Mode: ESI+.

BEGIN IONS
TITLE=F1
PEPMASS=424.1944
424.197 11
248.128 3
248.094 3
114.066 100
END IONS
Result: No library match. Ranked ion formulas (unconfirmed): C17H26N7O6+ (score 0.18, explains 100%). Low-mass fragments fit 114.066 C4H8N3O+. Energy setting: 20.

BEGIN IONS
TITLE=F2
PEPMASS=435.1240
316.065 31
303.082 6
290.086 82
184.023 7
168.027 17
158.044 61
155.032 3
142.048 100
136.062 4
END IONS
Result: [M+Na]+ of C15H20N6O8, probably N6-Threonylcarbamoyladenosine, CC(O)C(NC(=O)Nc1ncnc2c1ncn2C1OC(CO)C(O)C1O)C(=O)O. Class: Purine nucleosides. Energy setting: 30.
Ranked candidates for C15H20N6O8 [M+Na]+: N6-Threonylcarbamoyladenosine, CC(O)C(NC(=O)Nc1ncnc2c1ncn2C1OC(CO)C(O)C1O)C(=O)O 78%; other 22%
Assigned peaks: 316.065: C11H11N5NaO5+; 303.082: C10H12N6NaO4+; 290.086: C10H13N5NaO4+; 168.027: C5H7NNaO4+; 158.044: C5H5N5Na+; 142.048: C4H9NNaO3+

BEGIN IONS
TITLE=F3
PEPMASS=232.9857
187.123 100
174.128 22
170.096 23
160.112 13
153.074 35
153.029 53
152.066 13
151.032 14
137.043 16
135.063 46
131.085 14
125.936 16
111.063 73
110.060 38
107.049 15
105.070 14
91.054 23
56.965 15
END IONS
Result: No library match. No confident formula. Precursor loses SO3 to 153.029. Energy setting: 40.

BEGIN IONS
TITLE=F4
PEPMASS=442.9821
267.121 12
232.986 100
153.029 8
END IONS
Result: Reads as inorganic or metal-containing ion. This scan alone may not settle the call. Energy setting: 30.

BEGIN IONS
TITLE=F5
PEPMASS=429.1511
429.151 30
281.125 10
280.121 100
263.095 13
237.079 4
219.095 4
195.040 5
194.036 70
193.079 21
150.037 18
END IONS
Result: Tentatively CSc1ccccc1C(=N)N1CCN(CCc2cc3c(cc2Cl)NC(=O)C3)CC1 (C22H25ClN4OS, [M+H]+). Class: Indoles and derivatives. Energy setting: 30.
Ranked candidates for C22H25ClN4OS [M+H]+: CSc1ccccc1C(=N)N1CCN(CCc2cc3c(cc2Cl)NC(=O)C3)CC1 62%; other 38%
Assigned peaks: 429.151: C22H26ClN4OS+ (precursor); 280.121: C14H19ClN3O+; 263.095: C14H16ClN2O+; 219.095: C12H15N2S+; 194.036: C10H9ClNO+; 193.079: C10H13N2S+; 150.037: C8H8NS+

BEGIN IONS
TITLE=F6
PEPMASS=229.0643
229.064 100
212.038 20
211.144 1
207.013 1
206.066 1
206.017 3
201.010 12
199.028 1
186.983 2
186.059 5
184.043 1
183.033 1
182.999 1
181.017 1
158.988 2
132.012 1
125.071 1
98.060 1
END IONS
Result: Best ion formula, uncertain: C9H13N2O3S+. The call may need more than this one scan. Energy setting: 15.
Assigned peaks: 229.064: C9H13N2O3S+ (precursor); 212.038: C9H10NO3S+ loss of NH3; 186.059: C8H12NO2S+ loss of HNCO; 184.043: C8H10NO2S+ loss of CH3NO; 125.071: C6H9N2O+

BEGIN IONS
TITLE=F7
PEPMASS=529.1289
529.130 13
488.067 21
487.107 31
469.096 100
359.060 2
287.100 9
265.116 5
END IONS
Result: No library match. Ranked ion formulas (unconfirmed): C19H26N2NaO14+ (score 0.26, explains 83%). Energy setting: 10.

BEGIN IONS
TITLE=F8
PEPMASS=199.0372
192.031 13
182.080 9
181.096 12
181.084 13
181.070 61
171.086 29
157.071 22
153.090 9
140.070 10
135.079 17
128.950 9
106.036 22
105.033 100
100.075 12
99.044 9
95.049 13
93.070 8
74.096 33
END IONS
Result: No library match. No confident formula. Energy setting: 30.

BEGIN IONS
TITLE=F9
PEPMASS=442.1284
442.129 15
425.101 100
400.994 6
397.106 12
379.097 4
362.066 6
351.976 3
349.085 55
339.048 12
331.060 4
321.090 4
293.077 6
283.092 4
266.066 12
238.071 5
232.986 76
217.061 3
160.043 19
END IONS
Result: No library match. No confident formula. Precursor loses NH3 to 425.101, CH3NO to 397.106. Energy setting: 15.

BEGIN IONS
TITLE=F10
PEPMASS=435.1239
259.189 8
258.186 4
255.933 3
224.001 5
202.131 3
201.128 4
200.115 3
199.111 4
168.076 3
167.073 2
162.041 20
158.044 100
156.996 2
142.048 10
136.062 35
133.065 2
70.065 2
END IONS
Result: Tentatively N6-Threonylcarbamoyladenosine, CC(O)C(NC(=O)Nc1ncnc2c1ncn2C1OC(CO)C(O)C1O)C(=O)O (C15H20N6O8, [M+Na]+). Energy setting: 60.
Ranked candidates for C15H20N6O8 [M+Na]+: N6-Threonylcarbamoyladenosine, CC(O)C(NC(=O)Nc1ncnc2c1ncn2C1OC(CO)C(O)C1O)C(=O)O 65%; CC(O)C(NC(=O)N(c1ncnc2nc[nH]c12)C1OC(CO)C(O)C1O)C(=O)O 4%; other 31%
Assigned peaks: 162.041: C6H4N5O+; 158.044: C5H5N5Na+; 142.048: C4H9NNaO3+; 136.062: C5H6N5+

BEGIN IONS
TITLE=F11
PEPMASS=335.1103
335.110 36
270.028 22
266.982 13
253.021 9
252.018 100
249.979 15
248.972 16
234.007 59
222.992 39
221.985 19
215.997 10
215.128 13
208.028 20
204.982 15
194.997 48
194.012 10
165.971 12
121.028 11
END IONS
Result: Reads as metal adduct ion. Energy setting: 30.

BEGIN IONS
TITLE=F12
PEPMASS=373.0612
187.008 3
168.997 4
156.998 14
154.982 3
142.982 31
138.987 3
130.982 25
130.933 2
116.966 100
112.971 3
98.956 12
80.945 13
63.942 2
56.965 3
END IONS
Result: Reads as inorganic or metal-containing ion. Energy setting: 80.

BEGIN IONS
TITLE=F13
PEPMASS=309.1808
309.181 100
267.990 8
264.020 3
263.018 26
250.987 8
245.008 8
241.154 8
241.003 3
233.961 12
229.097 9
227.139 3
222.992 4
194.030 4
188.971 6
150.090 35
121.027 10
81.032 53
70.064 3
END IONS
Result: The ion is C16H25N2O4+. This scan alone may not settle the call. Energy setting: 20.

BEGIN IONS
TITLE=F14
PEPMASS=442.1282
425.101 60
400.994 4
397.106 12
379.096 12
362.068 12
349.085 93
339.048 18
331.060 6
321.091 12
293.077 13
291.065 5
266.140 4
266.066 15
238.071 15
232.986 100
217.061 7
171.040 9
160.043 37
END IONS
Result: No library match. No confident formula. Precursor loses NH3 to 425.101, CH3NO to 397.106. Low-mass fragments fit 171.040 C6H7N2O4+. Energy setting: 20.

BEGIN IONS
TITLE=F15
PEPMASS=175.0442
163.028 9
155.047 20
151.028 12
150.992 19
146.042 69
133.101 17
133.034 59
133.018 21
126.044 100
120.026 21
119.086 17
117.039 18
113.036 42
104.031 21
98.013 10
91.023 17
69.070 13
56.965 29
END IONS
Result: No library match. No confident formula. Precursor loses C2H2O to 133.034. Low-mass fragments fit 69.070 C5H9+. Energy setting: 30.

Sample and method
Source given for the study: Homo sapiens
Dataset: Recurrent unidentified spectra of human urine (consensus spectra)
